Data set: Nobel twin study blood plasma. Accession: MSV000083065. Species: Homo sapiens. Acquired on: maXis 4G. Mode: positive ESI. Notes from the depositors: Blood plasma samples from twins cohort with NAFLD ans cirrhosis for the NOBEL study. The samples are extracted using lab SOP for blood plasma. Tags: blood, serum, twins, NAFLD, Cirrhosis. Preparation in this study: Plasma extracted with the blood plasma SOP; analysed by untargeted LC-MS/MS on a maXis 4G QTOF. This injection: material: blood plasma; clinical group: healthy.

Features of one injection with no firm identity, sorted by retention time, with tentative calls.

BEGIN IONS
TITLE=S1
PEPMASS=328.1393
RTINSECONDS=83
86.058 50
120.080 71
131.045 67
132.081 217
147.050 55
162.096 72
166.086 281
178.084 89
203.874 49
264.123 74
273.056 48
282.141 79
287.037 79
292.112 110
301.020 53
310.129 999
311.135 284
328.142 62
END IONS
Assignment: Likely formula C15H21NO7 ([M+H]+, ion C15H22NO7+).
Peak assignments: m/z 132.081 C9H10N+ | m/z 166.086 C9H12NO2+ | m/z 264.123 C14H18NO4+ | m/z 310.129 C15H20NO6+ | m/z 311.135 C15H21NO6+• | m/z 328.142 C15H22NO7+ precursor

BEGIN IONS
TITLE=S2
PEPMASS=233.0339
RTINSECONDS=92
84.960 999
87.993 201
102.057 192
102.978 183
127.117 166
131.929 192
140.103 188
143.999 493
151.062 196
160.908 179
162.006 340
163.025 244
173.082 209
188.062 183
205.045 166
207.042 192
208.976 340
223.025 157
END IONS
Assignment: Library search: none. Formula: undetermined. Low-mass fragments fit 151.062 C6H7N4O+.

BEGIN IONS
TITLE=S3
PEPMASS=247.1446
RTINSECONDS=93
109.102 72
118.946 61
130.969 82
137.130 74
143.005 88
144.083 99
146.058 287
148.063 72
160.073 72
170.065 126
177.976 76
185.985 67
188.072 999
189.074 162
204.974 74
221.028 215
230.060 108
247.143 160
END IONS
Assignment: Composition C14H19N2O2+; not identified further.

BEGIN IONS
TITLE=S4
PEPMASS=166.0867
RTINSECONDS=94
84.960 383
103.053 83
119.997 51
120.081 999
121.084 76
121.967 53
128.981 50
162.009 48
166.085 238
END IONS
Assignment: [M+H]+ of C9H11NO2, probably Phenylalanine, NC(Cc1ccccc1)C(=O)O. A better scan would help confirm this.
Chance of each structure for C9H11NO2 [M+H]+: Phenylalanine, NC(Cc1ccccc1)C(=O)O (80%) | none of these (20%)
Peak assignments: m/z 120.081 C8H10N+ phenylalanine immonium | m/z 166.085 C9H12NO2+ precursor

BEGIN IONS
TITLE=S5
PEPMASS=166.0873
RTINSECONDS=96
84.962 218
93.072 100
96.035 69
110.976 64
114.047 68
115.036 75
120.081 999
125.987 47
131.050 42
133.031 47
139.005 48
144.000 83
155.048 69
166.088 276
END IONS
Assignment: Composition C9H12NO2+; not identified further. A better scan would help confirm this.
Chance of each structure: Cinnamic acid, O=C(O)C=Cc1ccccc1 as [M+NH4]+ (23%) | Phenylalanine, NC(Cc1ccccc1)C(=O)O as [M+H]+ (10%) | none of these (67%)
Peak assignments: m/z 120.081 C8H10N+ | m/z 131.050 C9H7O+ | m/z 166.088 C9H12NO2+ precursor

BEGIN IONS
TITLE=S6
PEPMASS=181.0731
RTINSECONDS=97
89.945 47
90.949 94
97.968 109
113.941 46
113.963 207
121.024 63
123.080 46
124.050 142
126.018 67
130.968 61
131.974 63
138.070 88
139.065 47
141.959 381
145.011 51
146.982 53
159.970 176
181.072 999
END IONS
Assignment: Composition C7H9N4O2+; not identified further. A better scan would help confirm this.

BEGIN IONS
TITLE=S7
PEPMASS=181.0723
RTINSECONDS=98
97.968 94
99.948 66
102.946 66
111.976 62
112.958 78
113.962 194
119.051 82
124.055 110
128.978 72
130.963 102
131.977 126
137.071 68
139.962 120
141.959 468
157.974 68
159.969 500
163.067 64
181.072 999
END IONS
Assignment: Reads as inorganic or metal-containing ion.

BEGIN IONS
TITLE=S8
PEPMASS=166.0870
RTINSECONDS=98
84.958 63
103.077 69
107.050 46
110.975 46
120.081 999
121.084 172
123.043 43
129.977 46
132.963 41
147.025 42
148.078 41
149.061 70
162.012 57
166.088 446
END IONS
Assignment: Composition C9H12NO2+; not identified further.
Chance of each structure: Cinnamic acid, O=C(O)C=Cc1ccccc1 as [M+NH4]+ (30%) | Phenylalanine, NC(Cc1ccccc1)C(=O)O as [M+H]+ (4%) | none of these (66%)
Peak assignments: m/z 120.081 C8H10N+ | m/z 123.043 C7H7O2+ | m/z 166.088 C9H12NO2+ precursor

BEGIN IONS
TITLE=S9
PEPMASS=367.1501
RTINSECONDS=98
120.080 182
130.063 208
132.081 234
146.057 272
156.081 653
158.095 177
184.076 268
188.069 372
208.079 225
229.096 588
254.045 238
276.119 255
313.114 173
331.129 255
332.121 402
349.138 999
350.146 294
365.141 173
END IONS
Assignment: Likely formula C17H22N2O7 ([M+H]+, ion C17H23N2O7+). A better scan would help confirm this.
Chance of each structure for C17H22N2O7 [M+H]+: 1-beta-D-Glucopyranosyl-L-tryptophan, NC(Cc1cn(C2OC(CO)C(O)C(O)C2O)c2ccccc12)C(=O)O (16%) | O=C(O)C(Cc1c[nH]c2ccccc12)NCC(=O)C(O)C(O)C(O)CO (9%) | N-(1-Deoxy-1-fructosyl)tryptophan, O=C(O)C(Cc1c[nH]c2ccccc12)NCC1(O)OC(CO)C(O)C1O (6%) | O=C(O)C(Cc1c[nH]c2ccccc12)NC1(CO)OC(CO)C(O)C1O (4%) | O=C(O)C(Cc1c[nH]c2ccccc12)NC1OC(CO)C(O)C(O)C1O (4%) | none of these (61%)
Peak assignments: m/z 120.080 C8H10N+ | m/z 132.081 C9H10N+ | m/z 156.081 C11H10N+ | m/z 184.076 C12H10NO+ | m/z 229.096 C10H15NO5+• | m/z 254.045 C14H8NO4+ | m/z 331.129 C17H19N2O5+ | m/z 349.138 C17H21N2O6+ | m/z 350.146 C17H22N2O6+•

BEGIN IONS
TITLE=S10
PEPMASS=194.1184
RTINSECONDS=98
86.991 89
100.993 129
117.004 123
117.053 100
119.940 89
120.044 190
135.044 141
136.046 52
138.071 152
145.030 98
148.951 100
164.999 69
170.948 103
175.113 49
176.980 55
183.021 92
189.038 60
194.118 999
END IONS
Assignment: Ion formula probably C11H16NO2+. A better scan would help confirm this.

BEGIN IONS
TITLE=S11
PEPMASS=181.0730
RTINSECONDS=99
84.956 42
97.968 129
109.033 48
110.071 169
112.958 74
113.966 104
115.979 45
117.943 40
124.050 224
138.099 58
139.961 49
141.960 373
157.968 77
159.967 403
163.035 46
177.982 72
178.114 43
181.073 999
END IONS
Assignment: Composition C7H9N4O2+; not identified further. A better scan would help confirm this.

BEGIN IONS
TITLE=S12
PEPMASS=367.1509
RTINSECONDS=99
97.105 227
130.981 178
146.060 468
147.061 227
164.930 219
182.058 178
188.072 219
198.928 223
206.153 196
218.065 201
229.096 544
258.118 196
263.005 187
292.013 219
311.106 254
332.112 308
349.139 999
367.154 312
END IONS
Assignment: Ion formula probably C17H23N2O7+. A better scan would help confirm this. Much of the strong signal is not assigned to this ion.

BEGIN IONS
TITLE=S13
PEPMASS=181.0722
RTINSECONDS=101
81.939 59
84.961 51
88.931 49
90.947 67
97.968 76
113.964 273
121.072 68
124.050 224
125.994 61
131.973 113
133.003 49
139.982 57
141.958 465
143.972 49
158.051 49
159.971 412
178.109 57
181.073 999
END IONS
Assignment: Reads as inorganic or metal-containing ion.

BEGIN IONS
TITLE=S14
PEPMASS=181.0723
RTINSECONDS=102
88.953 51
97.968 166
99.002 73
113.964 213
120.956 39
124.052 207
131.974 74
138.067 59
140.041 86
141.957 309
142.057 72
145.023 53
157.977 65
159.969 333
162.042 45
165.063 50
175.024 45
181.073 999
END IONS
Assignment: Reads as inorganic or metal-containing ion.

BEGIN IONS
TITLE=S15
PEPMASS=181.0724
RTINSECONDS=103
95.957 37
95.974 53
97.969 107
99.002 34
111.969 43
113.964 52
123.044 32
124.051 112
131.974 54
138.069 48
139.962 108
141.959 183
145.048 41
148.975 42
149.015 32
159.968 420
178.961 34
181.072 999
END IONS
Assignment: Composition C7H9N4O2+; not identified further. A better scan would help confirm this.

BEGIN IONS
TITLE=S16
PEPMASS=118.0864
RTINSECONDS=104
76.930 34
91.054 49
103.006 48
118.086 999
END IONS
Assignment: Composition C5H12NO2+; not identified further.

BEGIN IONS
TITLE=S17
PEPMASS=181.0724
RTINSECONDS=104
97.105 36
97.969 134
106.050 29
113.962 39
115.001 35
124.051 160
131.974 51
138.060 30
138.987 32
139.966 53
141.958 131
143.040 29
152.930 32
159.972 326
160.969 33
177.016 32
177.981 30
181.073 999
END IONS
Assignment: Reads as inorganic or metal-containing ion.

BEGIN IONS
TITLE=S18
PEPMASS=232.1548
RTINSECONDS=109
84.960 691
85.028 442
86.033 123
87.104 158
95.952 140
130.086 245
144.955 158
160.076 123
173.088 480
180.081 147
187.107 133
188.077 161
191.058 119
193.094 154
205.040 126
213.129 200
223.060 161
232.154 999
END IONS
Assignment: Composition C11H22NO4+; not identified further. A better scan would help confirm this. Much of the strong signal is not assigned to this ion.

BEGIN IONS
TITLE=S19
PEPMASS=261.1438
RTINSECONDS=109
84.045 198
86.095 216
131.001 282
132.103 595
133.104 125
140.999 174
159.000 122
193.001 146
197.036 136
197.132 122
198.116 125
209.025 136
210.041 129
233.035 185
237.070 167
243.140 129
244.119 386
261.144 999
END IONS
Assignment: Tentatively gamma-Glutamylleucine, CC(C)CC(NC(=O)CCC(N)C(=O)O)C(=O)O or a related isomer (C11H20N2O5, [M+H]+).

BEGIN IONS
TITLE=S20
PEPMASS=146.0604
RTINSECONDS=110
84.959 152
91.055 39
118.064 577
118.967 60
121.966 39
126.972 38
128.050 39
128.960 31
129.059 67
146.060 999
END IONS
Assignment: Composition C9H8NO+; not identified further.

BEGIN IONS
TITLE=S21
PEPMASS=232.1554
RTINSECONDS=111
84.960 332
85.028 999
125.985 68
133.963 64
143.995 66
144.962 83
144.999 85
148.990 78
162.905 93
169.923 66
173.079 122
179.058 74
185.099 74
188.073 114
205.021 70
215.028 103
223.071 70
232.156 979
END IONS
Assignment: Composition C11H22NO4+; not identified further. A better scan would help confirm this.
Peak assignments: m/z 85.028 C4H5O2+ | m/z 232.156 C11H22NO4+ precursor

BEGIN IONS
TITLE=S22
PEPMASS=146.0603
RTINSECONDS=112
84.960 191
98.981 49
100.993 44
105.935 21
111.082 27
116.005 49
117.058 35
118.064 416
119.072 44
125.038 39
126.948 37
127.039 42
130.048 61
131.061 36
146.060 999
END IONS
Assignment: Composition C9H8NO+; not identified further. A better scan would help confirm this.

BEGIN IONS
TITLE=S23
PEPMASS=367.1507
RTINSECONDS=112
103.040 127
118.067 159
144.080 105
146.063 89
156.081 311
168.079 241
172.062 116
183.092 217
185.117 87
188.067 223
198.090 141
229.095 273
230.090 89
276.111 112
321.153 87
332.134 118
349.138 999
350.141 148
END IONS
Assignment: Composition C17H23N2O7+; not identified further. A better scan would help confirm this.

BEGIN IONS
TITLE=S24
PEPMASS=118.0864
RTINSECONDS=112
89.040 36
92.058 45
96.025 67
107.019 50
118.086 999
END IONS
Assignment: Composition C5H12NO2+; not identified further.

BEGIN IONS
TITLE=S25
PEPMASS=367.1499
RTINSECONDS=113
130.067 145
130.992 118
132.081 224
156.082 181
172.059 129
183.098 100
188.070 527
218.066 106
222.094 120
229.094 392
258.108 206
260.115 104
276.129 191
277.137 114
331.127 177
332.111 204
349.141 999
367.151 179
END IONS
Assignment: Ion formula probably C17H23N2O7+.
Chance of each structure for C17H22N2O7 [M+H]+: Cc1cc(C)c2c(CC(=O)NC3C(O)OC(CO)C(O)C3O)noc2c1 (14%) | Tryptophan 2-C-mannoside, NC(Cc1c(C2OC(CO)C(O)C(O)C2O)[nH]c2ccccc12)C(=O)O (4%) | Cc1cc2onc(CC(=O)NC3C(O)OC(CO)C(O)C3O)c2cc1C (4%) | none of these (78%)
Peak assignments: m/z 132.081 C9H10N+ | m/z 156.082 C11H10N+ | m/z 183.098 C5H15N2O5+ | m/z 218.066 C8H12NO6+ | m/z 229.094 C10H15NO5+• | m/z 260.115 C14H16N2O3+• | m/z 349.141 C17H21N2O6+
